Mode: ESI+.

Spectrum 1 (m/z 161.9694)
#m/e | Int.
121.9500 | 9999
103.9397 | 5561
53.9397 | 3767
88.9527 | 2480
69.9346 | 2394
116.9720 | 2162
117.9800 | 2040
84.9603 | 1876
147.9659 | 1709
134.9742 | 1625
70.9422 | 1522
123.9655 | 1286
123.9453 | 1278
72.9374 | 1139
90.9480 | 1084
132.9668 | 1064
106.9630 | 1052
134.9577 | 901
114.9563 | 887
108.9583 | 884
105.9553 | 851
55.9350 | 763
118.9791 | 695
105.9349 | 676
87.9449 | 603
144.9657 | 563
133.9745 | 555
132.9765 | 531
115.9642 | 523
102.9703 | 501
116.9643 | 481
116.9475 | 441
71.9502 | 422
Reads as inorganic or metal-containing ion. Confidence 0.80. Elutes at 28.9 min.

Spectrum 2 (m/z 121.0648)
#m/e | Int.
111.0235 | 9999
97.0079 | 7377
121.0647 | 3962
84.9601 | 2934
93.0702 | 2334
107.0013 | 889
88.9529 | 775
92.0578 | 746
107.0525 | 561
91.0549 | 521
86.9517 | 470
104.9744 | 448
Ion formula probably C8H9O+. The call may need more than this one scan. Much of the strong signal is not assigned to this ion. Elutes at 28.9 min.

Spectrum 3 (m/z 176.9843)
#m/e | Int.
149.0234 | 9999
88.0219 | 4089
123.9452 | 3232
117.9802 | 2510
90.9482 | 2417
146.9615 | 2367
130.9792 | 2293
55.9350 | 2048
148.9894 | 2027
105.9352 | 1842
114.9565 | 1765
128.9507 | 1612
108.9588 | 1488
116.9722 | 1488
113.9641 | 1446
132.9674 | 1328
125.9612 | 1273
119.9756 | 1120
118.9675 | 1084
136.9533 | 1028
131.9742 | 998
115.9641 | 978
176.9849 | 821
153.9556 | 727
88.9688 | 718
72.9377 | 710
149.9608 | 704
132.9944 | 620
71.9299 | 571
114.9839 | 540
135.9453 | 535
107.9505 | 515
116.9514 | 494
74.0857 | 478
Reads as inorganic or metal-containing ion. Confidence 0.80. Elutes at 28.9 min.

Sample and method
Organism or sample type: Pavona decussata
Acquired on: ThermoTM Q-ExactiveTM mass spectrometer
Preparation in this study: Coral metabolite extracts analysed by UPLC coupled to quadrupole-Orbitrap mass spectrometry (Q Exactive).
Material: coral
Study: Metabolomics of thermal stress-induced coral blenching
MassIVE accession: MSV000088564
